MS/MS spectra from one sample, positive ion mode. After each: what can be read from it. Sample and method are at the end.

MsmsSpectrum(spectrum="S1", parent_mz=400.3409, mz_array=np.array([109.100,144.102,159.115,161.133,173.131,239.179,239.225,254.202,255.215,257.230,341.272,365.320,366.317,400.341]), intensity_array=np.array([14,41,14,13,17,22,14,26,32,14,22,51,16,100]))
Best ion formula, uncertain: C23H46NO4+. Elutes at 6.0 min.

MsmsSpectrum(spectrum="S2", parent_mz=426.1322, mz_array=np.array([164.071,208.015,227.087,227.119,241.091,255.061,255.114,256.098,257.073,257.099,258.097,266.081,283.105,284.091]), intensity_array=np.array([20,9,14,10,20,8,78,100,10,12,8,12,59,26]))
Ranked ion formulas (unconfirmed): C18H24N3O7S+ (97% of fragment height). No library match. Elutes at 2.9 min.

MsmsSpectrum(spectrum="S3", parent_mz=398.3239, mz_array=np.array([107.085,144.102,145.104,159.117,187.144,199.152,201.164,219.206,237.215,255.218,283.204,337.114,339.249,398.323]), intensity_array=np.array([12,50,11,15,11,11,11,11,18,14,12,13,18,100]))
Ion formula C23H44NO4+; adduct and structure open. This scan alone may not settle the call. Elutes at 5.6 min.

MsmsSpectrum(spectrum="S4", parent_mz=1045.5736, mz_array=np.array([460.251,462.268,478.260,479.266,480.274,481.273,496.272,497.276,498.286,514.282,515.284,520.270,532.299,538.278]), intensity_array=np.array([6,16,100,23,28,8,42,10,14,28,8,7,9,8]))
Best ion formula, uncertain: C52H89N2O15S2+. This ion alone may not settle the call. (p = 0.55). Elutes at 4.0 min.

MsmsSpectrum(spectrum="S5", parent_mz=554.2711, mz_array=np.array([148.004,161.140,218.014,333.216,498.225,500.217,501.205,516.237,518.228,519.223,519.266,536.239,537.243,552.232]), intensity_array=np.array([100,13,19,26,49,26,13,14,61,17,16,64,27,17]), assignment=["","","","C24H29O+","","","","","","","","","",""])
C26H45NNaO8S+; most likely C26H45NO8S as [M+Na]+. No structure assigned. This scan alone may not settle the call. (p = 0.82). Elutes at 3.8 min.

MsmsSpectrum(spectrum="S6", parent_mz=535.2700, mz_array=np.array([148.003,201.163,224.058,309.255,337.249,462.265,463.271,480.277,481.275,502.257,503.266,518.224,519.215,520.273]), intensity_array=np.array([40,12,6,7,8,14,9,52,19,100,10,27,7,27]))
Ion formula C27H44NaO7S+; adduct and structure open. This ion alone may not settle the call. Some main peaks are unassigned, so the spectrum may be mixed. Elutes at 4.3 min.

MsmsSpectrum(spectrum="S7", parent_mz=562.3163, mz_array=np.array([142.936,148.003,162.111,201.161,253.191,376.148,379.299,526.295,527.296,528.308,544.304,545.315,558.281,560.266]), intensity_array=np.array([21,93,7,5,5,5,6,100,44,21,13,7,4,10]), assignment=["","","C7H16NO3+","","","","","","","","C29H47NNaO5S+ (H2O lost)","","",""])
Best ion formula, uncertain: C29H49NNaO6S+. Class: Steroids and steroid derivatives. (p = 0.67). Elutes at 5.4 min.
Chance of each structure for C29H49NO6S [M+Na]+: CCC1C(=O)C2C3CCC(C(C)CC(C)C(=O)NCCS(=O)(=O)O)C3(C)CCC2C2(C)CCC(O)CC12, p=0.07; CC(C=CCC(C)C1CCC2C3C(O)CC4CC(O)CCC4(C)C3CCC12C)C(=O)NCCS(=O)(=O)O (in silico), p=0.06; none of these, p=0.87

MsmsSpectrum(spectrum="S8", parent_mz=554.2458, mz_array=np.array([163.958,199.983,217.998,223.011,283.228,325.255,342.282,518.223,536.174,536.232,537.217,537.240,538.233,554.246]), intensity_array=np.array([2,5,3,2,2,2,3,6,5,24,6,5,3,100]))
Precursor loses NH3 to 537.217, H2O to 536.232, 2 H2O to 518.223. No formula scored well. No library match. Elutes at 4.3 min.

MsmsSpectrum(spectrum="S9", parent_mz=229.1539, mz_array=np.array([96.038,113.002,114.063,114.079,130.057,138.966,141.000,142.058,142.086,143.086,170.132,205.029,206.011,229.153]), intensity_array=np.array([7,9,11,7,6,6,7,13,69,12,6,6,8,100]), assignment=["","","","","","","","","C7H12NO2+ (C4H9NO lost)","","","","","precursor"])
Tentatively Tmap, CC(C(=O)N1CCCC1C(=O)[O-])[N+](C)(C)C (C11H20N2O3, [M+H]+). This scan alone may not settle the call. (p = 0.67). Elutes at 0.4 min.
Chance of each structure for C11H20N2O3 [M+H]+: Tmap, CC(C(=O)N1CCCC1C(=O)[O-])[N+](C)(C)C, p=0.67; none of these, p=0.33

MsmsSpectrum(spectrum="S10", parent_mz=539.2994, mz_array=np.array([121.102,126.019,175.146,201.164,215.179,255.208,381.314,441.332,442.336,443.337,459.342,460.345,504.311,506.333]), intensity_array=np.array([3,4,3,8,9,3,6,100,33,6,13,3,3,10]), assignment=["","","","","","","","C27H46NaO3+ (H2O4S lost)","","","C27H48NaO4+ (SO3 lost)","","",""])
C27H48NaO7S+; most likely C27H48O7S as [M+Na]+. No structure assigned. (p = 0.88). Elutes at 5.5 min.

MsmsSpectrum(spectrum="S11", parent_mz=496.2731, mz_array=np.array([126.020,157.101,159.117,161.132,171.117,185.131,199.147,208.062,209.132,213.163,227.139,337.253,462.267,463.268]), intensity_array=np.array([100,21,44,37,24,44,81,67,23,43,23,70,83,21]), assignment=["C2H8NO3S+","C12H13+","C12H15+","C12H17+","C13H15+","C14H17+","C15H19+","C7H14NO4S+","C16H17+","C16H21+","","","",""])
Likely CC(CCC(=O)NCCS(=O)(=O)O)C1CCC2C3C(O)CC4CC(O)CCC4(C)C3CC(=O)C12C or a close isomer (C26H43NO7S, [M+H-H2O]+). (p = 0.75). Elutes at 3.8 min.

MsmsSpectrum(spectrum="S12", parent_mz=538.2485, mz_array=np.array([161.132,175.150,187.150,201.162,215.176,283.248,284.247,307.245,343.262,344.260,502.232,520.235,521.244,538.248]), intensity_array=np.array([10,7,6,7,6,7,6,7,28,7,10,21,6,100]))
Precursor loses H2O to 520.235. No formula scored well. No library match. Elutes at 4.6 min.

MsmsSpectrum(spectrum="S13", parent_mz=532.2899, mz_array=np.array([126.021,147.117,159.115,161.132,173.133,199.151,213.166,224.057,253.196,307.242,335.237,353.247,478.257,496.269]), intensity_array=np.array([100,23,29,21,17,20,20,36,29,25,44,19,48,20]), assignment=["C2H8NO3S+","C11H15+","C12H15+","C12H17+","C13H17+","C12H23S+","C13H25S+","","","","","","C26H40NO5S+ (3 H2O lost)","C26H42NO6S+ (2 H2O lost)"])
C26H46NO8S+; most likely C26H45NO8S as [M+H]+. No structure assigned. This scan alone may not settle the call. (p = 0.86). Elutes at 3.7 min.

MsmsSpectrum(spectrum="S14", parent_mz=533.3185, mz_array=np.array([145.101,159.116,201.164,213.167,227.180,241.196,253.195,255.207,281.225,381.313,382.319,399.323,400.324,417.335]), intensity_array=np.array([9,10,10,11,12,8,9,13,7,31,11,100,30,10]), assignment=["C11H13+","C12H15+","","C13H25S+","","","","C19H27+","C21H29+","C24H45OS+","","C24H47O2S+","","C24H49O3S+"])
[M+H]+ of C27H48O8S; a weak lead is CC(CCCC(CO)CO)C1CCC2C3C(O)CC4CC(OS(=O)(=O)O)CCC4(C)C3CC(O)C12C or something close to it. (p = 0.52). Elutes at 4.8 min.
Chance of each structure for C27H48O8S [M+H]+: 5b-Cyprinol sulfate, CC(CCCC(CO)COS(=O)(=O)O)C1CCC2C3C(O)CC4CC(O)CCC4(C)C3CC(O)C12C, p=0.25; CC(CCCC(CO)CO)C1CCC2C3C(O)CC4CC(OS(=O)(=O)O)CCC4(C)C3CC(O)C12C, p=0.09; CC(CO)C(CCC(C)C1CCC2C3C(O)CC4CC(O)CCC4(C)C3CC(O)C12C)OS(=O)(=O)O (in silico), p=0.03; none of these, p=0.63

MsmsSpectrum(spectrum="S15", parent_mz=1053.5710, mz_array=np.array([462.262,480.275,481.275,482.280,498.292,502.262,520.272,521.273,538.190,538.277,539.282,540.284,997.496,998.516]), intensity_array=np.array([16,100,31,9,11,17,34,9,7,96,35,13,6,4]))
Ion formula C52H90N2NaO14S2+; adduct and structure open. Some main peaks are unassigned, so the spectrum may be mixed. Elutes at 4.3 min.

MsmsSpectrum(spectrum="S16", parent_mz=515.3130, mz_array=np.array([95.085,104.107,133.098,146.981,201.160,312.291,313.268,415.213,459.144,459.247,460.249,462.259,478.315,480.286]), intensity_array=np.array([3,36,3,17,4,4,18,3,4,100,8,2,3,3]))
Precursor loses C4H8 to 459.247. By mass alone: 104.107 C5H14NO+. Possible markers: 104.107 (choline). No formula scored well. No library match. Elutes at 5.9 min.

MsmsSpectrum(spectrum="S17", parent_mz=524.3388, mz_array=np.array([121.099,126.022,145.097,147.114,149.127,161.132,163.147,175.148,189.163,201.164,215.179,257.220,381.314,506.325]), intensity_array=np.array([31,61,34,42,29,45,42,56,33,92,100,30,65,79]), assignment=["","C2H8NO3S+","","C11H15+","","C12H17+","C12H19+","C13H19+","C14H21+","","","","","C29H48NO4S+ (H2O lost)"])
[M+H-H2O]+ of C29H51NO6S; a weak lead is 3alpha,7alpha-dihydroxy-5beta-cholestan-26-oyl taurine, CC(CCCC(C)C1CCC2C3C(O)CC4CC(O)CCC4(C)C3CCC12C)C(=O)NCCS(=O)(=O)O or something close to it. (p = 0.51). Elutes at 5.4 min.
Chance of each structure for C29H51NO6S [M+H-H2O]+: 3alpha,7alpha-dihydroxy-5beta-cholestan-26-oyl taurine, CC(CCCC(C)C1CCC2C3C(O)CC4CC(O)CCC4(C)C3CCC12C)C(=O)NCCS(=O)(=O)O, p=0.41; none of these, p=0.59

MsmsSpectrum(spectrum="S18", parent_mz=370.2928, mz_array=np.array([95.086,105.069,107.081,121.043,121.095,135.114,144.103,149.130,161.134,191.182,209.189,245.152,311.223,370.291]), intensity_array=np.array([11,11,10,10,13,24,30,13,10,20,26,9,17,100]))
Best ion formula, uncertain: C21H40NO4+. Elutes at 5.3 min.

MsmsSpectrum(spectrum="S19", parent_mz=450.3209, mz_array=np.array([147.116,158.079,159.115,161.129,163.109,175.149,177.126,201.164,215.178,321.254,339.266,340.270,414.298,415.298]), intensity_array=np.array([33,26,25,29,27,40,30,100,70,56,79,25,98,30]), assignment=["C11H15+","C7H12NO3+ (*C(C)CCC(=O)NCC(=O)O)","C12H15+","","C11H15O+","C13H19+","C12H17O+","C15H21+","C16H23+","C24H33+","C24H35O+","","C26H40NO3+ (2 H2O lost)",""])
Likely Glycoursodeoxycholic acid, CC(CCC(=O)NCC(=O)O)C1CCC2C3C(O)CC4CC(O)CCC4(C)C3CCC12C (C26H43NO5, [M+H]+). (p = 0.83). Elutes at 5.0 min.
Chance of each structure for C26H43NO5 [M+H]+: Glycoursodeoxycholic acid, CC(CCC(=O)NCC(=O)O)C1CCC2C3C(O)CC4CC(O)CCC4(C)C3CCC12C, p=0.83; glycodeoxycholic acid, CC(CCC(=O)NCC(=O)O)C1CCC2C3CCC4CC(O)CCC4(C)C3CC(O)C12C, p=0.03; none of these, p=0.14

MsmsSpectrum(spectrum="S20", parent_mz=356.2928, mz_array=np.array([107.085,119.082,133.100,147.116,149.131,159.115,161.132,175.147,177.124,201.162,215.177,321.254,339.261,356.292]), intensity_array=np.array([67,59,70,65,51,57,85,81,67,100,76,55,64,54]), assignment=["C8H11+","","C10H13+","C11H15+","C11H17+","C12H15+","C12H17+","C13H19+","","C15H21+","C16H23+","C24H33+ (H2O + NH3 lost)","","precursor"])
C24H38NO+; most likely C24H41NO3 as [M+H-2H2O]+. No structure assigned. Class: Steroids and steroid derivatives. (p = 0.79). Elutes at 5.1 min.
Chance of each structure: CC(CCC(N)=O)C1CCC2C3C(O)CC4CC(O)CCC4(C)C3CCC12C as [M+H-2H2O]+, p=0.16; CC(CCC(N)=O)C1CCC2C3CC(O)C4CC(O)CCC4(C)C3CCC12C as [M+H-2H2O]+ (in silico), p=0.11; CC(CCC(N)=O)C1CCC2C3=CCC4CC(O)CCC4(C)C3CCC21C as [M+H-H2O]+, p=0.10; none of these, p=0.63

MsmsSpectrum(spectrum="S21", parent_mz=414.2957, mz_array=np.array([100.079,109.101,121.102,133.099,147.117,149.131,159.118,161.131,175.148,191.138,201.164,215.177,412.312,414.300]), intensity_array=np.array([11,9,11,10,10,9,9,16,10,11,17,12,12,100]), assignment=["","C8H13+","C9H13+","C10H13+","C11H15+","C11H17+","C12H15+","C12H17+","C13H19+","","C15H21+","C16H23+","","precursor"])
Tentatively Glycoursodeoxycholic acid, CC(CCC(=O)NCC(=O)O)C1CCC2C3C(O)CC4CC(O)CCC4(C)C3CCC12C (C26H43NO5, [M+H-2H2O]+). This scan alone may not settle the call. (p = 0.62). Elutes at 5.1 min.
Chance of each structure for C26H43NO5 [M+H-2H2O]+: Glycoursodeoxycholic acid, CC(CCC(=O)NCC(=O)O)C1CCC2C3C(O)CC4CC(O)CCC4(C)C3CCC12C, p=0.62; Glycohyodeoxycholic acid, CC(CCC(=O)NCC(=O)O)C1CCC2C3CC(O)C4CC(O)CCC4(C)C3CCC12C, p=0.05; glycodeoxycholic acid, CC(CCC(=O)NCC(=O)O)C1CCC2C3CCC4CC(O)CCC4(C)C3CC(O)C12C, p=0.04; none of these, p=0.29

MsmsSpectrum(spectrum="S22", parent_mz=1027.5630, mz_array=np.array([126.021,462.264,463.271,478.261,479.266,480.276,481.281,496.271,497.276,498.278,499.283,514.281,515.284,516.288]), intensity_array=np.array([5,11,3,11,3,28,7,100,30,16,4,32,10,5]), assignment=["C2H8NO3S+","","","","","","","","","","","","",""])
Best ion formula, uncertain: C52H87N2O14S2+. This scan alone may not settle the call. (p = 0.73). Elutes at 4.1 min.

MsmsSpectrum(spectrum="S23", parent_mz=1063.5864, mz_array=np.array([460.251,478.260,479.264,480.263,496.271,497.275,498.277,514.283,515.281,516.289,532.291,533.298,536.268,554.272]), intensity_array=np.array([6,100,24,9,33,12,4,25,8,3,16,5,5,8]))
C52H91N2O16S2+; most likely C26H45NO8S as [2M+H]+. No structure assigned. This ion alone may not settle the call. (p = 0.82). Elutes at 4.0 min.

MsmsSpectrum(spectrum="S24", parent_mz=410.2877, mz_array=np.array([121.096,135.117,149.129,159.115,175.144,177.124,189.161,201.165,215.171,321.255,339.262,356.291,357.295,410.285]), intensity_array=np.array([32,35,30,23,35,32,46,36,22,32,69,100,39,33]), assignment=["","C10H15+","","C12H15+","","","C14H21+","C15H21+","","","","","","precursor"])
Best ion formula, uncertain: C23H40NO5+. (p = 0.52). Elutes at 5.1 min.

MsmsSpectrum(spectrum="S25", parent_mz=533.3228, mz_array=np.array([123.115,126.022,173.134,175.149,201.164,224.059,255.213,309.257,337.247,462.272,463.257,480.275,481.287,518.230]), intensity_array=np.array([17,24,21,26,50,22,26,30,34,41,18,100,17,65]), assignment=["C9H15+","C2H8NO3S+","","","","C7H14NO5S+","C16H31S+","","","","C25H39N2O4S+ (CH10O3 lost)","C26H42NO5S+ (2 H2O + NH3 lost)","C22H45N2O7S+ (C4H4 lost)",""])
[M+NH4]+ of C26H45NO7S; a weak lead is Taurocholic acid, CC(CCC(=O)NCCS(=O)(=O)O)C1CCC2C3C(O)CC4CC(O)CCC4(C)C3CC(O)C12C or something close to it. (p = 0.56). Elutes at 4.4 min.
Chance of each structure for C26H45NO7S [M+NH4]+: CC(CCC(=O)NCCS(=O)(=O)O)C1CCC2C3(O)CCC4CC(O)CCC4(C)C3CC(O)C12C, p=0.10; CC(CCC(=O)NCCS(=O)(=O)O)C1CCC2C3CC(O)C4CC(O)CCC4(C)C3CC(O)C12C, p=0.05; Taurocholic acid, CC(CCC(=O)NCCS(=O)(=O)O)C1CCC2C3C(O)CC4CC(O)CCC4(C)C3CC(O)C12C, p=0.04; none of these, p=0.81

MsmsSpectrum(spectrum="S26", parent_mz=213.0649, mz_array=np.array([118.062,130.061,143.003,143.035,154.072,157.070,158.058,168.037,184.054,185.070,186.057,187.059,213.066]), intensity_array=np.array([2,4,2,2,3,2,8,2,2,100,33,4,71]), assignment=["","","","","","","C10H8NO+ (C2HNO lost)","","","C11H9N2O+ (CO lost)","","","precursor"])
Tentatively 2-Amino-3H-phenoxazin-3-one, Nc1cc2nc3ccccc3oc-2cc1=O (C12H8N2O2, [M+H]+). This scan alone may not settle the call. (p = 0.54). Elutes at 4.0 min.
Chance of each structure for C12H8N2O2 [M+H]+: 2-Amino-3H-phenoxazin-3-one, Nc1cc2nc3ccccc3oc-2cc1=O, p=0.54; none of these, p=0.46

MsmsSpectrum(spectrum="S27", parent_mz=597.3995, mz_array=np.array([109.100,141.018,175.149,189.167,201.162,203.179,215.183,255.206,365.323,367.336,368.342,385.332,555.269,574.253]), intensity_array=np.array([10,25,10,10,14,24,21,24,11,100,17,16,10,13]), assignment=["C8H13+","C6H5O4+","C13H19+","","C15H21+","C15H23+","","","","C27H43+","","C23H45O4+","",""])
Best ion formula, uncertain: C33H57O9+. (p = 0.54). Elutes at 5.7 min.

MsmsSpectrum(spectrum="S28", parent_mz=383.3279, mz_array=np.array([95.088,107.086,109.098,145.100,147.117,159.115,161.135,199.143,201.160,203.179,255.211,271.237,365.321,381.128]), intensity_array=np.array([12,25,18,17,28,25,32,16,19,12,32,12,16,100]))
Best ion formula, uncertain: C27H43O+. Some main peaks are unassigned, so the spectrum may be mixed. Elutes at 5.6 min.

MsmsSpectrum(spectrum="S29", parent_mz=301.1171, mz_array=np.array([162.056,200.107,212.094,213.103,226.072,227.078,227.117,228.100,229.096,240.089,241.095,242.100,255.110,256.095]), intensity_array=np.array([15,14,21,40,47,13,20,22,13,27,100,17,29,52]), assignment=["","C13H14NO+","","C13H13N2O+ (C3H4O3 lost)","","C13H11N2O2+ (C3H6O2 lost)","C14H15N2O+ (C2H2O3 lost)","C14H14NO2+ (C2H3NO2 lost)","C13H13N2O2+ (C3H4O2 lost)","","C14H13N2O2+ (C2H4O2 lost)","","C15H15N2O2+ (CH2O2 lost)","C15H14NO3+ (CH3NO lost)"])
C16H17N2O4+; most likely C16H16N2O4 as [M+H]+. No structure assigned. (p = 0.75). Elutes at 3.3 min.

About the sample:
Source given for the study: animalia
MS platform: maXis
Preparation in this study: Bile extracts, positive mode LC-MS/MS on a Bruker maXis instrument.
Method: positive mode LC-MS/MS, maXis
Material: bile
Study: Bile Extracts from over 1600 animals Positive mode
